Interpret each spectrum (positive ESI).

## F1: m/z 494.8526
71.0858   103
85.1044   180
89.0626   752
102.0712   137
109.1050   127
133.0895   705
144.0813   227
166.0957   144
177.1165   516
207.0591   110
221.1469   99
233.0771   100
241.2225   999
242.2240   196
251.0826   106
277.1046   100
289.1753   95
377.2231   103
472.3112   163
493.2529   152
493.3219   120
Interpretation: Fragments with one fitting formula: 144.0813 C10H10N+, 71.0858 C5H11+. Retention time: 7.2 min.

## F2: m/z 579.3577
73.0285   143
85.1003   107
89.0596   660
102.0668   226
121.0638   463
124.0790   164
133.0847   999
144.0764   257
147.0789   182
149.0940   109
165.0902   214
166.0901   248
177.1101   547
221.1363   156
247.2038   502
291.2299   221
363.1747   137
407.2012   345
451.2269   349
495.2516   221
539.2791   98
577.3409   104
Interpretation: Fragments with one fitting formula: 144.0764 C5H10N3O2+, 89.0596 C4H9O2+, 73.0285 C3H5O2+. Retention time: 6.9 min.

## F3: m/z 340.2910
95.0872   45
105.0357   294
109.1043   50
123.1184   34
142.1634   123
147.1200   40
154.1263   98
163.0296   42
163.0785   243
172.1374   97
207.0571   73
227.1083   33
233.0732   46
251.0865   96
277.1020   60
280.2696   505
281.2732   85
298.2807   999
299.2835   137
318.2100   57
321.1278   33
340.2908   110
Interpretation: Precursor loses C2H2O to 298.2807, C2H4O2 to 280.2696. Retention time: 7.5 min.

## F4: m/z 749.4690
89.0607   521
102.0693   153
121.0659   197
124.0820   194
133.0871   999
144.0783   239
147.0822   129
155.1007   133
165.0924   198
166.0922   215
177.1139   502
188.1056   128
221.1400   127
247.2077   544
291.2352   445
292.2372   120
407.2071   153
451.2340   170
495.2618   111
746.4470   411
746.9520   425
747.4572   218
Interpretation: Unknown. Retention time: 6.9 min.

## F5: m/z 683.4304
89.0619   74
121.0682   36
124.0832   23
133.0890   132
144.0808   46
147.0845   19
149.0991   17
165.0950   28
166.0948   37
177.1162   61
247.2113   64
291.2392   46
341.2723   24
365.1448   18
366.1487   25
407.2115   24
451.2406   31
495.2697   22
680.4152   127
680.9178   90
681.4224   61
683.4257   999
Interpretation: Fragments with one fitting formula: 144.0808 C10H10N+. Retention time: 7.0 min.

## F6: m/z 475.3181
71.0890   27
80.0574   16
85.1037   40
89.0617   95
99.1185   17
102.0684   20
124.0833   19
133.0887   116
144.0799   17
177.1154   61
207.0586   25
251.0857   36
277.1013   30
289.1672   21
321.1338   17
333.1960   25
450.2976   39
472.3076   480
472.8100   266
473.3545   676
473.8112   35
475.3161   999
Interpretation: Tentative composition C27H43N2O5+. The call may need more than this one scan. Some main peaks are unassigned, so the spectrum may be mixed. Retention time: 7.2 min.

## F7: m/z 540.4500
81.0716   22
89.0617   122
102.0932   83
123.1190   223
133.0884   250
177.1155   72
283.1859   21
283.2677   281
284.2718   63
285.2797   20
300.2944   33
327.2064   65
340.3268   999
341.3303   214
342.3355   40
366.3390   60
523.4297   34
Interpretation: Tentative composition C28H62NO8+. This scan alone may not settle the call. Retention time: 7.8 min.

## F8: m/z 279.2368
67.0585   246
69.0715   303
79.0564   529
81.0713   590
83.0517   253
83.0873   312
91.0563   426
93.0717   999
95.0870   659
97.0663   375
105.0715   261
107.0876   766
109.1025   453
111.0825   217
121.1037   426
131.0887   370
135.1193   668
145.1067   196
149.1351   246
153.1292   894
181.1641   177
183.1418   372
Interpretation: No confident match or formula. Retention time: 7.1 min.

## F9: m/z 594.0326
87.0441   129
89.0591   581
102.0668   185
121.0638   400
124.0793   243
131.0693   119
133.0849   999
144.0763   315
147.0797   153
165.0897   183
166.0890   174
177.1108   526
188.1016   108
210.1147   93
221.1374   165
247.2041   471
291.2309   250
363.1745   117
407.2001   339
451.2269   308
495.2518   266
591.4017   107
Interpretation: Fragments with one fitting formula: 144.0763 C5H10N3O2+, 89.0591 C4H9O2+, 87.0441 C4H7O2+. Retention time: 6.9 min.

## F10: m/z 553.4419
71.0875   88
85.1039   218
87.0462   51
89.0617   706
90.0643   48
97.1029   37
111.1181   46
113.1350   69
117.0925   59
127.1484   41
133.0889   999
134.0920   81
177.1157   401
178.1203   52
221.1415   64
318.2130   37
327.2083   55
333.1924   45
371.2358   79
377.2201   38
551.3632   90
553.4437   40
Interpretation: Tentative composition C28H61N2O8+. Another ion of the same compound would help confirm this. Estimated probability 0.77. Retention time: 7.3 min.
Peak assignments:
- 127.1484 = C9H19+
- 177.1157 = C11H15NO+•
- 553.4437 = precursor

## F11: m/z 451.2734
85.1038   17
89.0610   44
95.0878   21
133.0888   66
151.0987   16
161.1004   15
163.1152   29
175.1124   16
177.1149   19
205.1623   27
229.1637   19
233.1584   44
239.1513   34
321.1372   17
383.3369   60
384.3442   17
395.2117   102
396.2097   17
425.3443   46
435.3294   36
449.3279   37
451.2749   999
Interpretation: Precursor loses C4H8 to 395.2117. Retention time: 7.9 min.

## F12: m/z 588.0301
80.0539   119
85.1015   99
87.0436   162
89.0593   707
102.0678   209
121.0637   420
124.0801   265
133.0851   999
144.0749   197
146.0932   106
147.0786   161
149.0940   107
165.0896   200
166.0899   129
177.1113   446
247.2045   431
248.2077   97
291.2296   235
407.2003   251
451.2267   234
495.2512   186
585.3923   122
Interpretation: Fragments with one fitting formula: 89.0593 C4H9O2+, 87.0436 C4H7O2+, 85.1015 C6H13+. Retention time: 6.9 min.

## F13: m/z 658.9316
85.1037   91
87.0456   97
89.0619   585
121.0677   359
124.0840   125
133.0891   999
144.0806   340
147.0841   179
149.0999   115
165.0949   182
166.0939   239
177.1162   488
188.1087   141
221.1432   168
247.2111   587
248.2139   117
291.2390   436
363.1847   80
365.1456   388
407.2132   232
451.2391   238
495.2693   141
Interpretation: Fragments with one fitting formula: 144.0806 C10H10N+. Retention time: 7.0 min.

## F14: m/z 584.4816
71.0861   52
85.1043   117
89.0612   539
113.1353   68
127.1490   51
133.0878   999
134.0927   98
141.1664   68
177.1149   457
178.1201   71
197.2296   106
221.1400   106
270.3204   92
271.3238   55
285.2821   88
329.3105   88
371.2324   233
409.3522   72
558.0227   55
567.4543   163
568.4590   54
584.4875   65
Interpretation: Precursor loses NH3 to 567.4543. Fragments with one fitting formula: 127.1490 C9H19+, 71.0861 C5H11+. Retention time: 7.8 min.

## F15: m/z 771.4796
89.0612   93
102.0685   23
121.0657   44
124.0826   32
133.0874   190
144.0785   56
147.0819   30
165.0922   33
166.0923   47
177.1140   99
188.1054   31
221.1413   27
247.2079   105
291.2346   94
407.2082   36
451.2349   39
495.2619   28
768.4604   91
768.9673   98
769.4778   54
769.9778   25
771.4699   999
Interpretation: Fragments with one fitting formula: 121.0657 C8H9O+. Retention time: 6.9 min.

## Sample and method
Organism: Homo sapiens
Instrument: maXis
Preparation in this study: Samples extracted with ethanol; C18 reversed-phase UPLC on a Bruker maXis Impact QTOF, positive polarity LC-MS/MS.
Sample: material: oral cavity swab; clinical group: healthy late preterm infant; method: C18 RP-UPLC maXis Impact positive mode
Keywords: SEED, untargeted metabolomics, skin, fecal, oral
